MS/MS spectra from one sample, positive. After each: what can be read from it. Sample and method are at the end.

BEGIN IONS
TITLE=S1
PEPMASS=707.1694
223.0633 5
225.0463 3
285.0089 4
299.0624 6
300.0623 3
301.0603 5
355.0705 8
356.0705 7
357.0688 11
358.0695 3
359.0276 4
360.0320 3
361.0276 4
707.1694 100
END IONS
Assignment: Likely siloxane background ion. This scan alone may not settle the call. Estimated probability 0.93. It comes off at 10.0 min.

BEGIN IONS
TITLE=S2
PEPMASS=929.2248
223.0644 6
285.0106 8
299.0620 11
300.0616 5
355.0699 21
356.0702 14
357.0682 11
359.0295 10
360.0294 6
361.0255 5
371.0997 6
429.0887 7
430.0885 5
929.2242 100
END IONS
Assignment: Likely siloxane background ion. Estimated probability 0.95. It comes off at 11.4 min.

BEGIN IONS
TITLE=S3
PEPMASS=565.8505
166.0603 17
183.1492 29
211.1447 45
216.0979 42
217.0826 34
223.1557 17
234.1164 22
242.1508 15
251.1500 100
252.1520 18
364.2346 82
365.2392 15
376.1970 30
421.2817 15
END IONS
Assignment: Unknown. It comes off at 4.7 min.

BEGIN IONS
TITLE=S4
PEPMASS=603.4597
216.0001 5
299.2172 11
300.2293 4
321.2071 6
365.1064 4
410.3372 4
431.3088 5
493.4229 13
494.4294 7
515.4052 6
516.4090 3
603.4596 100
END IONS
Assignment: Tentative composition C35H64NaO6+. It comes off at 11.8 min.
Assigned peaks: 321.2071 C19H29O4+ | 493.4229 C29H58NaO4+ | 603.4596 precursor

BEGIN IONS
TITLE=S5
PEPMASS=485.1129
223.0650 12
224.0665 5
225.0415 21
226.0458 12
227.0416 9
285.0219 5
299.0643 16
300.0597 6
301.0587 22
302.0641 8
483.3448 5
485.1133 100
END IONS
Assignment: Tentative composition C23H21F3N2NaO3S+. Another ion of the same compound would help confirm this. Estimated probability 0.80. It comes off at 8.2 min.
Assigned peaks: 300.0597 C18H9F2NNa+ | 485.1133 precursor

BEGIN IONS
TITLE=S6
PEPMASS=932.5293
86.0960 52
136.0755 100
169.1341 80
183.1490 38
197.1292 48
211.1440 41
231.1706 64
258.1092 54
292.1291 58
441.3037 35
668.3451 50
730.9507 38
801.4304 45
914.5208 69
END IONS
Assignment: Precursor loses H2O to 914.5208. By mass alone: 169.1341 C9H17N2O+, 86.0960 C5H12N+. It comes off at 5.5 min.

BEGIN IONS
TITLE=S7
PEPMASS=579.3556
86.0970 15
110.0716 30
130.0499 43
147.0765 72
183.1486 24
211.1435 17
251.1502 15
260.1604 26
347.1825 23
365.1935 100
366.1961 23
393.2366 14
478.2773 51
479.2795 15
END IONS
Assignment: By mass alone: 147.0765 C5H11N2O3+, 130.0499 C5H8NO3+, 110.0716 C5H8N3+, 86.0970 C5H12N+. It comes off at 4.8 min.

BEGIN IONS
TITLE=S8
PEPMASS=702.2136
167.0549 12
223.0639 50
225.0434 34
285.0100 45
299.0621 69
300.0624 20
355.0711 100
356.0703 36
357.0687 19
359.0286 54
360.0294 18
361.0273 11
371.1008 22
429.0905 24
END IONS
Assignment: Likely siloxane background ion. Estimated probability 0.95. It comes off at 10.0 min.

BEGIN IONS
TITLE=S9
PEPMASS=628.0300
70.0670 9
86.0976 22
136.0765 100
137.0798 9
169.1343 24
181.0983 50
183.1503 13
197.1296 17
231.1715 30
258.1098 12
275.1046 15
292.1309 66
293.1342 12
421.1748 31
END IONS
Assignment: By mass alone: 169.1343 C9H17N2O+, 136.0765 C8H10NO+. It comes off at 4.9 min.

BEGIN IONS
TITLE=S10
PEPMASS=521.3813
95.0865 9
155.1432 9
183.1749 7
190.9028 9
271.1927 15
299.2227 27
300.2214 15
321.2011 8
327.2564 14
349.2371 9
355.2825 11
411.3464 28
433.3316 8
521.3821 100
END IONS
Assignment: Likely formula C29H54O6 ([M+Na]+, ion C29H54NaO6+). Estimated probability 0.94. It comes off at 10.8 min.
Assigned peaks: 95.0865 C7H11+ | 155.1432 C10H19O+ | 183.1749 C12H23O+ | 299.2227 C17H31O4+ | 349.2371 C19H34NaO4+ | 355.2825 C19H40NaO4+ | 521.3821 precursor

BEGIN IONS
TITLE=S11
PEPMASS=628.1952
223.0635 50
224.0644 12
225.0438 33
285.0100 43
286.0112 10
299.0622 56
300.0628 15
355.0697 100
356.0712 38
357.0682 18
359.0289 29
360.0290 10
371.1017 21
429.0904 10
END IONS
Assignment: Likely siloxane background ion. Estimated probability 0.95. It comes off at 9.5 min.

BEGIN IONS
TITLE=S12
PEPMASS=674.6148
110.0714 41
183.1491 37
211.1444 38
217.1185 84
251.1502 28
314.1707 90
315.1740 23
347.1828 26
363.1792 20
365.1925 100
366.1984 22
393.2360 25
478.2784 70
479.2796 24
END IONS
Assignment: By mass alone: 110.0714 C5H8N3+. It comes off at 4.7 min.

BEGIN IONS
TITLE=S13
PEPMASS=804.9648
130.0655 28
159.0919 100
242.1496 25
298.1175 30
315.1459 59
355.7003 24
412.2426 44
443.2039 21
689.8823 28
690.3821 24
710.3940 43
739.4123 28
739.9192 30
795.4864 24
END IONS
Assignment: By mass alone: 159.0919 C10H11N2+, 130.0655 C9H8N+. It comes off at 4.6 min.

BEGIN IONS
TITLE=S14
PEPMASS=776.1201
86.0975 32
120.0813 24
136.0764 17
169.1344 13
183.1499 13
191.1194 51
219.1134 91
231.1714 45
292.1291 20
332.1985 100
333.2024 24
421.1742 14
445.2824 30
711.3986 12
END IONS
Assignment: By mass alone: 169.1344 C9H17N2O+, 136.0764 C8H10NO+, 120.0813 C8H10N+. It comes off at 5.3 min.

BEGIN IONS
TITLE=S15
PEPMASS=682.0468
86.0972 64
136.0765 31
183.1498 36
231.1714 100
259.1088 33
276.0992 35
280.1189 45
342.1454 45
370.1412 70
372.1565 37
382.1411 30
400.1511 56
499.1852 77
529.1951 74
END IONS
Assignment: By mass alone: 136.0765 C8H10NO+, 86.0972 C5H12N+. It comes off at 4.8 min.

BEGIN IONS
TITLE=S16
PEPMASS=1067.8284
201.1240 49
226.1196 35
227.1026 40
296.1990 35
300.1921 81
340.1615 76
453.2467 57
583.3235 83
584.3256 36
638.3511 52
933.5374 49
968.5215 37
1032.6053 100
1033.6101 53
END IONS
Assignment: Unassigned. It comes off at 5.4 min.

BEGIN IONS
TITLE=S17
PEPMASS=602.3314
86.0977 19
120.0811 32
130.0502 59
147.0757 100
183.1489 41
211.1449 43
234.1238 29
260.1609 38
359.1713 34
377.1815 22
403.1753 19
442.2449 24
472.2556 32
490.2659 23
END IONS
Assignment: By mass alone: 130.0502 C5H8NO3+, 120.0811 C8H10N+. It comes off at 4.7 min.

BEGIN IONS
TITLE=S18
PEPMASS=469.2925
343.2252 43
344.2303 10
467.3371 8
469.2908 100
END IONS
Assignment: Likely formula C27H42O5 ([M+Na]+, ion C27H42NaO5+). Estimated probability 0.75. It comes off at 8.4 min.
Assigned peaks: 343.2252 C20H32NaO3+ | 469.2908 precursor

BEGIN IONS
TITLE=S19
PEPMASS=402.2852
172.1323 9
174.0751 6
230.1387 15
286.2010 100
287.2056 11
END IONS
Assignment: [M+H]+ of C21H39NO6; best candidate, uncertain: butyl 3-[bis(3-butoxy-3-oxopropyl)amino]propanoate, CCCCOC(=O)CCN(CCC(=O)OCCCC)CCC(=O)OCCCC. Estimated probability 0.54. It comes off at 6.2 min.
Possible structures for C21H39NO6 [M+H]+ (probability): butyl 3-[bis(3-butoxy-3-oxopropyl)amino]propanoate, CCCCOC(=O)CCN(CCC(=O)OCCCC)CCC(=O)OCCCC: 54% | CC(C)COC(=O)CCN(CCC(=O)OCC(C)C)CCC(=O)OCC(C)C: 9% | not listed: 37%
Assigned peaks: 230.1387 C11H20NO4+ | 286.2010 C15H28NO4+

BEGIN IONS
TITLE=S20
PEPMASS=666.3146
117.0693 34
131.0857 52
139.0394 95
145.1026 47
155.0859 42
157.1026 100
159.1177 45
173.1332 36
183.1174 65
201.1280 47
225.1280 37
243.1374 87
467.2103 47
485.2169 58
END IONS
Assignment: [M+H]+ of C33H47NO13; best candidate, uncertain: Natamycin, CC1CC=CC=CC=CC=CC(OC2OC(C)C(O)C(N)C2O)CC2OC(O)(CC(O)CC3OC3C=CC(=O)O1)CC(O)C2C(=O)O. Estimated probability 0.52. It comes off at 4.8 min.
Possible structures for C33H47NO13 [M+H]+ (probability): Natamycin, CC1CC=CC=CC=CC=CC(OC2OC(C)C(O)C(N)C2O)CC2OC(O)(CC(O)CC3OC3C=CC(=O)O1)CC(O)C2C(=O)O: 52% | CC1CC=CC=CC=CC=CC(OC2OC(C)C(O)C(N)C2O)CC(O)C(C(=O)O)C(O)CC(=O)CC(O)CC2OC2C=CC(=O)O1: 23% | CC1CC=CC=CC=CC=CC(OC2OC(C)C(N)C(O)C2O)CC2OC(O)(CC(O)CC3OC3C=CC(=O)O1)CC(O)C2C(=O)O: 13% | not listed: 12%
Assigned peaks: 117.0693 C9H9+ | 131.0857 C10H11+ | 139.0394 C7H7O3+ | 155.0859 C12H11+ | 159.1177 C12H15+ | 173.1332 C13H17+ | 183.1174 C14H15+ | 201.1280 C14H17O+ | 225.1280 C16H17O+ | 243.1374 C16H19O2+ | 485.2169 C27H33O8+

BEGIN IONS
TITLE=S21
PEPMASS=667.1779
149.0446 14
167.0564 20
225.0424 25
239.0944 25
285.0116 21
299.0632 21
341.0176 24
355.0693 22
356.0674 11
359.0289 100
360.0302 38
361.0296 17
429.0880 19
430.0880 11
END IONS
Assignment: Likely siloxane background ion. Estimated probability 0.95. It comes off at 10.0 min.

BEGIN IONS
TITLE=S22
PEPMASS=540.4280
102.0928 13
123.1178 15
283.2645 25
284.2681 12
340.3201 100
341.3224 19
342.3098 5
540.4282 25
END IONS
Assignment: The ion is C31H58NO6+. It comes off at 7.9 min.

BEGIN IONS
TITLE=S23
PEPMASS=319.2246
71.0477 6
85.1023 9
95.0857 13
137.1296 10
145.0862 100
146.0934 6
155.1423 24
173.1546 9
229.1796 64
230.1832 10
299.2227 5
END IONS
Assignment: By mass alone: 173.1546 C10H21O2+, 145.0862 C7H13O3+, 95.0857 C7H11+. Ranked ion formulas (unconfirmed): C18H32NaO3+, score 0.12. It comes off at 7.6 min.

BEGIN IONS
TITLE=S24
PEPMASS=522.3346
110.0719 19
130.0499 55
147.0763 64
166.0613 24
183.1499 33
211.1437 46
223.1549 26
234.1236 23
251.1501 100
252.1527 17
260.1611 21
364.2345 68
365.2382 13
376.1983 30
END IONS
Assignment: By mass alone: 147.0763 C5H11N2O3+, 130.0499 C5H8NO3+. It comes off at 4.7 min.

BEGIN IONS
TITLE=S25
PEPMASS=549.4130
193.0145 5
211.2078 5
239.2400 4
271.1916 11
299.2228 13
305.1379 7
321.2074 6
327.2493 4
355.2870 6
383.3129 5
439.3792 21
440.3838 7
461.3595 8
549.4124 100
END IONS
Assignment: Tentative composition C31H58NaO6+. It comes off at 11.2 min.
Assigned peaks: 271.1916 C15H27O4+ | 299.2228 C17H31O4+ | 383.3129 C21H44NaO4+ | 439.3792 C27H51O4+ | 461.3595 C27H50NaO4+ loss of C4H8O2 | 549.4124 precursor

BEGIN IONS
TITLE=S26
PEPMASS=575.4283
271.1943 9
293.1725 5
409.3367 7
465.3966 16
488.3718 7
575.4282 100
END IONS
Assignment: Tentative composition C33H60NaO6+. It comes off at 11.3 min.

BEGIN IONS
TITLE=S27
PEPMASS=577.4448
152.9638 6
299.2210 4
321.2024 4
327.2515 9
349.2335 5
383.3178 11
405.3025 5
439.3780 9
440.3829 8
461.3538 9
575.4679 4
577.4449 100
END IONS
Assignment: The ion is C33H62NaO6+. This scan alone may not settle the call. It comes off at 11.7 min.

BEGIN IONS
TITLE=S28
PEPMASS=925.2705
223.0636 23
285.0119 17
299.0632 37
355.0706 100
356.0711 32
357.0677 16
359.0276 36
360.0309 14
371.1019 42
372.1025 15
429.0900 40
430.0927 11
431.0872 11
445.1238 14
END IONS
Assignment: Likely siloxane background ion. Estimated probability 0.95. It comes off at 11.4 min.

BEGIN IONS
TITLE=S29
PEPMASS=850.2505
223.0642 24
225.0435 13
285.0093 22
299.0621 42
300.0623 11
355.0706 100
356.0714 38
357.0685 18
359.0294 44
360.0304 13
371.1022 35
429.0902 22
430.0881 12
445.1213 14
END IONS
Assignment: Likely siloxane background ion. Estimated probability 0.95. It comes off at 10.9 min.

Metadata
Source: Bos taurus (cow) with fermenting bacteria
Acquired on: maXis
Study design: Metabolite profiling of commercial and homemade yogurts, milk with yogurt culture, and organic milk from a food metabolomics class project. Samples differ by product type and brand, with a few runs of solvent blanks and standards.
Sample metadata: extract: ethanol-water (19:1); brand: Sun Valley Dairy; material: yogurt; method: C18 reverse phase, positive ESI, maXis Impact
Project: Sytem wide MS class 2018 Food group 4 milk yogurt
Keywords: yogurt, milk, food, GFOP
Repository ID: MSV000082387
